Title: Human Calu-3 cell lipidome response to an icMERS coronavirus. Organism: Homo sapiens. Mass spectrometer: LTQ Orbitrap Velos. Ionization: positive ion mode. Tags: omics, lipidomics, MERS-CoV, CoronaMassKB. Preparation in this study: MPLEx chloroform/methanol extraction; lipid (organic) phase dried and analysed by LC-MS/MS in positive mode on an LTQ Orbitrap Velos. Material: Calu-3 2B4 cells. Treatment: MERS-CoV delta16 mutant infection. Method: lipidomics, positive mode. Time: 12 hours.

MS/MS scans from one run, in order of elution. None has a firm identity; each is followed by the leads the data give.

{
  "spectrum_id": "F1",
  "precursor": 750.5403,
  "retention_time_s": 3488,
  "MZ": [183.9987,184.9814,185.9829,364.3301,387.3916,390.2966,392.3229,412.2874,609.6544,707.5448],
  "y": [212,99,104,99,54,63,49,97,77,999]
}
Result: Ion formula C41H78NNaO7P+; adduct and structure open. A better scan would help confirm this. Much of the strong signal is not assigned to this ion.

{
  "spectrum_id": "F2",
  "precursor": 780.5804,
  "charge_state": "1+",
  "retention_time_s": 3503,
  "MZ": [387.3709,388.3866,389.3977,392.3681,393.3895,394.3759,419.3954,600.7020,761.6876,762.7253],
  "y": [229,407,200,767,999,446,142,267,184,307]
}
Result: Ion formula C45H81NO7P+; adduct and structure open. The selected precursor is its M+2 isotope peak.

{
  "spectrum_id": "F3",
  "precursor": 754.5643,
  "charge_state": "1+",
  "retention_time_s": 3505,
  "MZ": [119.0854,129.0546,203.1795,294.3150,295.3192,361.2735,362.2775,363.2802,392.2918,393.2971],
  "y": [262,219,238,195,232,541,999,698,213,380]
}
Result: Small ions: 129.0546 C6H9O3+, 119.0854 C9H11+. Formula: undetermined. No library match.

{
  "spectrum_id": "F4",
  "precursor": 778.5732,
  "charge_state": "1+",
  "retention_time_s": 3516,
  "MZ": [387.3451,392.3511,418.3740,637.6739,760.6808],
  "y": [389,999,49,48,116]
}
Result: Ion formula probably C45H81NO7P+. A better scan would help confirm this.
Peak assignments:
392.3511 = C25H46NO2+

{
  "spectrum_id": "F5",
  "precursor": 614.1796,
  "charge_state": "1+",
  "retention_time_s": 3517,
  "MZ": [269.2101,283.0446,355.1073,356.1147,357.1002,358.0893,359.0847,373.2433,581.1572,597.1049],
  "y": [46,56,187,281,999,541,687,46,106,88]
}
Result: Tentative formulas, best first: C29H32N3O10S+ (score 0.09, explains 89%). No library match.

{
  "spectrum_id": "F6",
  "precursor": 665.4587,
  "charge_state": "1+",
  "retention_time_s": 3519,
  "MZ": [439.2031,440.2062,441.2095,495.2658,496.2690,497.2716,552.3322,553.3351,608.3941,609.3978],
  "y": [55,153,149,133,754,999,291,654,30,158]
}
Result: Ion formula probably C42H64O4P+. The selected precursor is its M+2 isotope peak.

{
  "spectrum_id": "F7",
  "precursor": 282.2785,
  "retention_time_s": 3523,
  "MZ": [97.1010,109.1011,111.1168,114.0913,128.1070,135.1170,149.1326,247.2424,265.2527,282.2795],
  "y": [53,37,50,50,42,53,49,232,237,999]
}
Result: Tentatively the lipid FA 18:1 amide (C18H35NO, [M+H]+).
Peak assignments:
97.1010 = C7H13+
109.1011 = C8H13+
111.1168 = C8H15+
114.0913 = C6H12NO+
128.1070 = C7H14NO+
135.1170 = C10H15+
149.1326 = C11H17+
247.2424 = C18H31+
265.2527 = C18H33O+
282.2795 = precursor

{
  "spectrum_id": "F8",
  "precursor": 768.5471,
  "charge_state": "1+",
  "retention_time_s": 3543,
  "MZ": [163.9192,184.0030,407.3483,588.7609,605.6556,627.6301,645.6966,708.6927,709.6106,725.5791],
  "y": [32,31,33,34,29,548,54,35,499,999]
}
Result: Ion formula C41H80NNaO8P+; adduct and structure open. A better scan would help confirm this. Much of the strong signal is not assigned to this ion.

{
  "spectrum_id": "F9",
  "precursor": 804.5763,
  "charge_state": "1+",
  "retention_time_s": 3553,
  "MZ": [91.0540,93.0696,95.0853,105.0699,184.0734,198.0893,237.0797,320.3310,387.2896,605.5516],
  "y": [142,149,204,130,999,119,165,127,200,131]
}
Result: Small ions: 105.0699 C8H9+, 95.0853 C7H11+, 93.0696 C7H9+, 91.0540 C7H7+. Formula: undetermined. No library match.

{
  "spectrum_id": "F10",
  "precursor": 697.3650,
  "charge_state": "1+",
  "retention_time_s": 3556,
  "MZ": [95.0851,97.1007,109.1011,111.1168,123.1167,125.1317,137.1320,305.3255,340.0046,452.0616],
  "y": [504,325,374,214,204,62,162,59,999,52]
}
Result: Small ions: 137.1320 C10H17+, 123.1167 C9H15+, 111.1168 C8H15+, 109.1011 C8H13+, 97.1007 C7H13+, 95.0851 C7H11+. Formula: undetermined. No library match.

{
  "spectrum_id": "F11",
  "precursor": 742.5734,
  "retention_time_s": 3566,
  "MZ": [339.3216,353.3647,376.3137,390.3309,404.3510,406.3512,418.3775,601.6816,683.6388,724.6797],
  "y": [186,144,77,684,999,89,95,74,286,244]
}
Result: Ion formula probably C42H81NO7P+. A better scan would help confirm this.

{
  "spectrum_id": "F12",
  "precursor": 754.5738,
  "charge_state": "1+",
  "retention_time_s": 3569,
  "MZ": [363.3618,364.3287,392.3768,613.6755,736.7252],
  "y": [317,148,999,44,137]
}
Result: Ion formula C43H81NO7P+; adduct and structure open. A better scan would help confirm this. Much of the strong signal is not assigned to this ion.

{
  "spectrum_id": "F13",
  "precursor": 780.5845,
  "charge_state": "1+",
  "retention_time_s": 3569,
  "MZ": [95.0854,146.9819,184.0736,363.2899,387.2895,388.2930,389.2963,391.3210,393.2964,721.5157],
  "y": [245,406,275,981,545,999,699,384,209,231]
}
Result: Small ions: 95.0854 C7H11+. Formula: undetermined. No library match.

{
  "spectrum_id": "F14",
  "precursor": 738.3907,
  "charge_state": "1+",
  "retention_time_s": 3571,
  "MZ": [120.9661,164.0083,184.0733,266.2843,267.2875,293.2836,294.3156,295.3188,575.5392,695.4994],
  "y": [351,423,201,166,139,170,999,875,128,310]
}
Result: Formula: undetermined. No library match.

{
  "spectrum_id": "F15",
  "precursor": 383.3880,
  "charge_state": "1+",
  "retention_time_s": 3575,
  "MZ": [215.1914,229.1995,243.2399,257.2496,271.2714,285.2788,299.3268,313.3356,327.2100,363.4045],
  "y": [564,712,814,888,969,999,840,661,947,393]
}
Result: Ion formula probably C25H51O2+. Much of the strong signal is not assigned to this ion.

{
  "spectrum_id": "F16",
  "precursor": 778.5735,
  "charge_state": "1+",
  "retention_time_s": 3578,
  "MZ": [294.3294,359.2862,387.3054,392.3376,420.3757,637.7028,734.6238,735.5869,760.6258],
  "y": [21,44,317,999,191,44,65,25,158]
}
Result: Ion formula C45H81NO7P+; adduct and structure open. A better scan would help confirm this.

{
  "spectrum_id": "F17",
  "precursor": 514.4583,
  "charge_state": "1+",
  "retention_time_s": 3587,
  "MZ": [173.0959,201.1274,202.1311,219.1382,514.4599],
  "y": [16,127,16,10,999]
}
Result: Ion formula C32H61NNaO2+; adduct and structure open. This ion alone may not settle the call.

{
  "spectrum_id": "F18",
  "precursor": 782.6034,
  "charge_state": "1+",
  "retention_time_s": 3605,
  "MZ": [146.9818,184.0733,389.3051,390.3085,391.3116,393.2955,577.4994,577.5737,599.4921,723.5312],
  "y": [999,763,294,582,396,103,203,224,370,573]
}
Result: Ion formula probably C45H85NO7P+. A better scan would help confirm this.
Peak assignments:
184.0733 = C5H15NO4P+
389.3051 = C25H41O3+
599.4921 = C38H65NO4+•
723.5312 = C42H76O7P+

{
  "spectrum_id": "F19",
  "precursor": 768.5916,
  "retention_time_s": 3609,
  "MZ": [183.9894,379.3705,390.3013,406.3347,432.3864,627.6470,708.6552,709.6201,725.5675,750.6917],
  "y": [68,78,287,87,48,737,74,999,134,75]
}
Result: Ion formula probably C44H83NO7P+. A better scan would help confirm this.

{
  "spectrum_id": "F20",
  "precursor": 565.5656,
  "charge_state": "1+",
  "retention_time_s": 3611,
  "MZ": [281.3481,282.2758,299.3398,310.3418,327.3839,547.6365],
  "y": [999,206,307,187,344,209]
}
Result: Ion formula C36H73N2O2+; adduct and structure open. A better scan would help confirm this. Much of the strong signal is not assigned to this ion.

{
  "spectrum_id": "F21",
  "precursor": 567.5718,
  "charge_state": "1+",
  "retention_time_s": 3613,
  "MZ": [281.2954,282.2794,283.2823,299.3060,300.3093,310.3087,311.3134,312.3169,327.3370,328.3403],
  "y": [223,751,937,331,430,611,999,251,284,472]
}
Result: Ion formula C36H73N2O2+; adduct and structure open. The selected precursor is its M+2 isotope peak.

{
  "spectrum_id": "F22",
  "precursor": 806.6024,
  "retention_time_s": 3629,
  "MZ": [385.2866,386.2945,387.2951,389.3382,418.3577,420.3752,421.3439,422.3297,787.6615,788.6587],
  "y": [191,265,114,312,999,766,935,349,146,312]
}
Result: Ion formula probably C47H85NO7P+. A better scan would help confirm this.
Peak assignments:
385.2866 = C22H42O3P+
421.3439 = C23H50O4P+

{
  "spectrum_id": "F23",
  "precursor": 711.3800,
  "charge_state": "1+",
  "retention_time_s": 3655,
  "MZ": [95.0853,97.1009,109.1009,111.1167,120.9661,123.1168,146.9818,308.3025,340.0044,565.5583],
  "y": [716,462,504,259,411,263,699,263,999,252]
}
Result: Small ions: 123.1168 C9H15+, 111.1167 C8H15+, 109.1009 C8H13+, 97.1009 C7H13+, 95.0853 C7H11+. Formula: undetermined. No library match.

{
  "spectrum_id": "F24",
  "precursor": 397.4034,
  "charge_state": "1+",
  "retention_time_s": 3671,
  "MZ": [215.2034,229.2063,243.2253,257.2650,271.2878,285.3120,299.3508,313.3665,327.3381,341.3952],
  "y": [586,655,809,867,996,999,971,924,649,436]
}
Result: Ion formula probably C26H53O2+. A better scan would help confirm this. Much of the strong signal is not assigned to this ion.

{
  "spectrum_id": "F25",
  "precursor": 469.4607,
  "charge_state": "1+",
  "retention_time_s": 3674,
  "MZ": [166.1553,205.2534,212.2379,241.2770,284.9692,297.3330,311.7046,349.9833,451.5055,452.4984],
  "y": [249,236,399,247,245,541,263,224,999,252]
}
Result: Ion formula probably C30H61O3+. A better scan would help confirm this.

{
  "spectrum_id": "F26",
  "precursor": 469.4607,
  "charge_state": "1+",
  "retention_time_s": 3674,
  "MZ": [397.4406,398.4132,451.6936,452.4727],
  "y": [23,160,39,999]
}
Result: Ion formula probably C30H61O3+. A better scan would help confirm this. Much of the strong signal is not assigned to this ion.

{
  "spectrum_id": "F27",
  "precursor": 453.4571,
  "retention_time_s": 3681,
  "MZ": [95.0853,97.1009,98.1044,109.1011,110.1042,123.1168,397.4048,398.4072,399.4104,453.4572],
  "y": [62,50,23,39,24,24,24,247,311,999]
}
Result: Small ions: 123.1168 C9H15+, 109.1011 C8H13+, 97.1009 C7H13+, 95.0853 C7H11+. Formula: undetermined. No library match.

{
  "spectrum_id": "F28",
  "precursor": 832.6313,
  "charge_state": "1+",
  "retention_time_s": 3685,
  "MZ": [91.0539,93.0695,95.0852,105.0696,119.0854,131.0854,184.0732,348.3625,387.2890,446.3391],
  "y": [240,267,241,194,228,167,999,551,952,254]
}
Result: Small ions: 131.0854 C10H11+, 119.0854 C9H11+, 105.0696 C8H9+, 95.0852 C7H11+, 93.0695 C7H9+, 91.0539 C7H7+. Commonly read as 91.0539 (benzyl or tropylium), though other structures fit. Formula: undetermined. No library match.

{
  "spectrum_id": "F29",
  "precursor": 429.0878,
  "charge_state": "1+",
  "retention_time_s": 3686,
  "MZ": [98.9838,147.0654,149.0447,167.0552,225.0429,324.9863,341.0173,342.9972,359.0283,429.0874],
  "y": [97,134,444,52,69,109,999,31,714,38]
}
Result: Reads as siloxane background ion.

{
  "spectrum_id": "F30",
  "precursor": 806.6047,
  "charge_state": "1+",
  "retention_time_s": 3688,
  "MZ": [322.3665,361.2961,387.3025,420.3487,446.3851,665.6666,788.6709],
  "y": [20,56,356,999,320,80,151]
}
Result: Tentatively the lipid PE 42:4 (C47H86NO8P, [M+H-H2O]+). A better scan would help confirm this.
Peak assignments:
387.3025 = C22H44O3P+
420.3487 = C26H46NO3+

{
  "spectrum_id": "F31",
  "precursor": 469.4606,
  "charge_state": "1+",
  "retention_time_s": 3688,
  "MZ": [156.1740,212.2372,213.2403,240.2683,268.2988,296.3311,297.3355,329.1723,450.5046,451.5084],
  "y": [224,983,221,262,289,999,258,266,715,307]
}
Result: Ion formula probably C30H61O3+. A better scan would help confirm this.

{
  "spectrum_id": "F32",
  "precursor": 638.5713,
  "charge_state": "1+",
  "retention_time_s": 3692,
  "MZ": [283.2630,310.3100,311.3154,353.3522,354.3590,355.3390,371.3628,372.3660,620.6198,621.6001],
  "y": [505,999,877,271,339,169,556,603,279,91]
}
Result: Ion formula probably C39H76NO5+.

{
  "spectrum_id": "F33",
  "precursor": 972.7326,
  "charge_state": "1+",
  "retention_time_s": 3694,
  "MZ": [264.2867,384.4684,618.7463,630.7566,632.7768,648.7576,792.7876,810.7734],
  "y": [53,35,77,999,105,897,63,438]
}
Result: Ion formula C54H102NO13+; adduct and structure open. A better scan would help confirm this.

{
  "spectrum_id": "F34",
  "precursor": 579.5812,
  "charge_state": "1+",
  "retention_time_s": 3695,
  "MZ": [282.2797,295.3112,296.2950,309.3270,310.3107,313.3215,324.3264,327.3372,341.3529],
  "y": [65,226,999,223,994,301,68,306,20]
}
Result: [M+H]+ of C37H74N2O2; probably N-[2-(heptadecanoylamino)ethyl]octadecanamide, CCCCCCCCCCCCCCCCCC(=O)NCCNC(=O)CCCCCCCCCCCCCCCC or a near isomer. Likely class: Fatty Acyls.
Peak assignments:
282.2797 = C18H36NO+
295.3112 = C19H39N2+
296.2950 = C19H38NO+
309.3270 = C20H41N2+
310.3107 = C20H40NO+
313.3215 = C19H41N2O+
324.3264 = C21H42NO+
327.3372 = C20H43N2O+
Candidates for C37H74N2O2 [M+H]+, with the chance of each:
N-[2-(heptadecanoylamino)ethyl]octadecanamide, CCCCCCCCCCCCCCCCCC(=O)NCCNC(=O)CCCCCCCCCCCCCCCC: 0.74
not listed: 0.26
